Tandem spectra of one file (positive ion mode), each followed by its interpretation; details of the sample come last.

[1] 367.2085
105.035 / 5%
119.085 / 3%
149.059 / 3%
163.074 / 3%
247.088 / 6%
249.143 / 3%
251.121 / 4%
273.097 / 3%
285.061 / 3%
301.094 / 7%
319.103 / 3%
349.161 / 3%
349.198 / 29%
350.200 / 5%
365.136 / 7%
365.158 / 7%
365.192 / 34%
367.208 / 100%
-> Ion formula probably C18H32NaO6+. Eluted at 3.8 min.

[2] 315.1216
105.033 / 38% <C7H5O+>
125.096 / 4%
133.101 / 4%
149.060 / 100% <C9H9O2+ (loss of C9H10O3)>
150.063 / 11%
-> Tentatively Diethylene glycol dibenzoate, O=C(OCCOCCOC(=O)c1ccccc1)c1ccccc1 (C18H18O5, [M+H]+). Estimated probability 0.54. Eluted at 3.8 min.
Ranked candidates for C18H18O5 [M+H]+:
  Diethylene glycol dibenzoate, O=C(OCCOCCOC(=O)c1ccccc1)c1ccccc1: 0.54
  other: 0.46

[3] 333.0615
105.033 / 31% <C7H5O+>
149.060 / 100% <C9H9O2+ (loss of C3H5N4NaO2S)>
150.063 / 8%
197.012 / 4%
215.023 / 9% <C6H7N4O3S+ (loss of C6H7NaO)>
331.211 / 4%
333.063 / 11% <C12H14N4NaO4S+ (precursor)>
-> [M+Na]+ of C12H14N4O4S, probably Sulfadimethoxine, COc1cc(NS(=O)(=O)c2ccc(N)cc2)nc(OC)n1. This ion alone may not settle the call. Estimated probability 0.74. Eluted at 3.9 min.

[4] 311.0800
92.050 / 23% <C6H6N+ (piece *c1ccc(N)cc1)>
108.044 / 39% <C6H6NO+>
110.059 / 4%
127.050 / 4%
141.053 / 4%
154.061 / 11% <C6H8N3O2+ (piece *Nc1cc(OC)nc(OC)n1)>
155.068 / 7%
156.011 / 36% <C6H6NO2S+ (piece *S(=O)(=O)c1ccc(N)cc1)>
156.077 / 100% <C6H10N3O2+ (piece *Nc1cc(OC)nc(OC)n1)>
157.079 / 7%
173.058 / 8%
218.022 / 7% <C6H8N3O4S+ (piece *S(=O)(=O)Nc1cc(OC)nc(OC)n1)>
230.079 / 4%
245.103 / 10% <C12H13N4O2+ (loss of H2O2S)>
311.079 / 15% <C12H15N4O4S+ (precursor)>
-> [M+H]+ of C12H14N4O4S, probably Sulfadimethoxine, COc1cc(NS(=O)(=O)c2ccc(N)cc2)nc(OC)n1. Estimated probability 0.79. Eluted at 3.9 min.
Ranked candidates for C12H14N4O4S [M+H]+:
  Sulfadimethoxine, COc1cc(NS(=O)(=O)c2ccc(N)cc2)nc(OC)n1: 0.79
  sulphamoprine, COc1cc(OC)nc(NS(=O)(=O)c2ccc(N)cc2)n1: 0.09
  Sulfadoxine, COc1ncnc(NS(=O)(=O)c2ccc(N)cc2)c1OC: 0.05
  other: 0.07

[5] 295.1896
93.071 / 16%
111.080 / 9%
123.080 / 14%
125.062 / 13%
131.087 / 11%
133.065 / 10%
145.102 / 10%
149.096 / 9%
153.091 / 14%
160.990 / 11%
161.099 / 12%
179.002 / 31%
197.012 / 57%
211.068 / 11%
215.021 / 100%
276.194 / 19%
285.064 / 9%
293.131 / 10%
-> Ion formula C17H27O4+; adduct and structure open. This scan alone may not settle the call. Some main peaks are unassigned, so the spectrum may be mixed. Eluted at 3.9 min.

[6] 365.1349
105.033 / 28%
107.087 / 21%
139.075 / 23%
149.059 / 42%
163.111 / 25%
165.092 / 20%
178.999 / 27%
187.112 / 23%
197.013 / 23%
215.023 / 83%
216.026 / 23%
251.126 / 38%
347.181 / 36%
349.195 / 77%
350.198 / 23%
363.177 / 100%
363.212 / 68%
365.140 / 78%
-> Ion formula C20H22NaO5+; adduct and structure open. This ion alone may not settle the call. Eluted at 3.9 min.

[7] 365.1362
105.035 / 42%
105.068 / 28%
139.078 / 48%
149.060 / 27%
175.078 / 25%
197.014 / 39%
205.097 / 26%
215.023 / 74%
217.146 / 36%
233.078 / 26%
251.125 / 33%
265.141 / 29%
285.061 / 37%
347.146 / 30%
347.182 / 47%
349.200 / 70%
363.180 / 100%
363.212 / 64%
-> Ion formula probably C20H22NaO5+. This scan alone may not settle the call. Eluted at 4.0 min.

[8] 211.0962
77.039 / 8% <C6H5+ phenyl>
95.050 / 13% <C6H7O+ (loss of C5H8O3)>
105.034 / 100% <C7H5O+ benzoyl>
106.039 / 6%
149.060 / 58% <C9H9O2+ (piece *CCOC(=O)c1ccccc1)>
150.064 / 4%
-> [M+H]+ of C11H14O4, probably 2-(2-Hydroxyethoxy)ethyl benzoate, O=C(OCCOCCO)c1ccccc1. Likely class: Benzene and substituted derivatives. Estimated probability 0.74. Eluted at 4.0 min.
Ranked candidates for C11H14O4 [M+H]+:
  2-(2-Hydroxyethoxy)ethyl benzoate, O=C(OCCOCCO)c1ccccc1: 0.74
  other: 0.26

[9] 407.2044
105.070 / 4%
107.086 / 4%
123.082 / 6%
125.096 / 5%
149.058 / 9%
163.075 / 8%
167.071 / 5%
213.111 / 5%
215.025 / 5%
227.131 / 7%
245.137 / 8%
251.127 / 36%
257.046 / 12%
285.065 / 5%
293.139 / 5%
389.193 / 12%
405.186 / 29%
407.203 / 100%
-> Ion formula probably C22H31O7+. This scan alone may not settle the call. Eluted at 4.1 min.

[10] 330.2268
95.085 / 4%
105.033 / 27% <C7H5O+>
125.060 / 7% <C7H9O2+>
127.111 / 3%
149.060 / 100% <C9H9O2+ (loss of C8H23NO3)>
150.064 / 7%
163.111 / 3%
181.121 / 3%
191.106 / 6%
209.117 / 19%
210.121 / 3%
295.188 / 3%
-> Ion C17H32NO5+, likely [M+NH4]+ of C17H28O5; structure open. This scan alone may not settle the call. Estimated probability 0.75. Eluted at 4.3 min.

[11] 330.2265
97.065 / 5% <C6H9O+>
105.034 / 19% <C7H5O+>
125.060 / 25% <C7H9O2+>
127.112 / 12% <C8H15O+>
135.116 / 4% <C10H15+ (loss of C7H17NO5)>
145.100 / 4%
149.060 / 100% <C9H9O2+ (loss of C8H23NO3)>
149.095 / 4%
150.064 / 7%
155.107 / 6% <C9H15O2+ (loss of C8H17NO3)>
163.113 / 9%
181.121 / 9% <C11H17O2+ (loss of C6H15NO3)>
183.138 / 4% <C11H19O2+ (loss of C6H13NO3)>
191.107 / 14%
209.117 / 66%
210.118 / 6%
277.177 / 5%
295.189 / 7% <C17H27O4+ (loss of H2O + NH3)>
-> Ion C17H32NO5+, likely [M+NH4]+ of C17H28O5; structure open. This scan alone may not settle the call. Estimated probability 0.76. Eluted at 4.3 min.

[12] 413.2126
105.034 / 8% <C7H5O+>
125.097 / 12%
135.080 / 11% <C9H11O+>
137.097 / 6% <C9H13O+>
147.117 / 9% <C11H15+>
149.095 / 13% <C10H13O+>
151.114 / 6%
153.089 / 8%
161.094 / 6%
165.090 / 10% <C10H13O2+>
179.003 / 6% <C8H5NO2S+•>
209.120 / 6% <C9H21O3S+>
215.028 / 7% <C11H7N2OS+ (loss of C9H26O4)>
291.119 / 6%
296.100 / 9%
351.139 / 6% <C17H23N2O4S+ (loss of C3H10O)>
411.196 / 23%
413.213 / 100% <C20H33N2O5S+ (precursor)>
-> Ion formula probably C20H33N2O5S+. This scan alone may not settle the call. Estimated probability 0.72. Eluted at 4.4 min.

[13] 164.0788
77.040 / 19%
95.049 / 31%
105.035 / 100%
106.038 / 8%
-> Ion formula probably C10H11O2+. The selected precursor is its M+1 isotope peak. Eluted at 4.5 min.

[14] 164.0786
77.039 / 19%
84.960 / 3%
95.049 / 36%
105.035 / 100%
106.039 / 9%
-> Ion formula C10H11O2+; adduct and structure open. The selected precursor is its M+1 isotope peak. Eluted at 4.5 min.

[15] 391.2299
95.087 / 46%
97.065 / 29% <C6H9O+>
97.102 / 32%
107.086 / 36% <C8H11+>
111.079 / 47%
119.088 / 28%
125.097 / 100% <C8H13O+>
135.082 / 46% <C6H12FO2+>
149.024 / 29%
149.095 / 94% <C10H13O+>
213.113 / 48%
217.143 / 97% <C11H21O4+ (loss of C9H12F2O)>
227.128 / 56%
231.125 / 43%
277.143 / 31% <C13H22FO5+ (loss of C7H11F)>
359.240 / 31%
389.155 / 29%
389.197 / 51%
-> Tentatively Lubiprostone, CCCCC(F)(F)C1(O)CCC2C(CC(=O)C2CCCCCCC(=O)O)O1 (C20H32F2O5, [M+H]+). Likely class: Fatty Acyls. Estimated probability 0.56. Eluted at 4.5 min.
Ranked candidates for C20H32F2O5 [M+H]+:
  Lubiprostone, CCCCC(F)(F)C1(O)CCC2C(CC(=O)C2CCCCCCC(=O)O)O1: 0.56
  other: 0.44

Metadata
Organism: Homo sapiens
Acquired on: maXis
Preparation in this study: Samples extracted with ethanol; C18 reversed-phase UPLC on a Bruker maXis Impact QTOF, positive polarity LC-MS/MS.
Method: C18 RP-UPLC maXis Impact positive mode
Material: oral cavity swab
Clinical group: healthy late preterm infant
MassIVE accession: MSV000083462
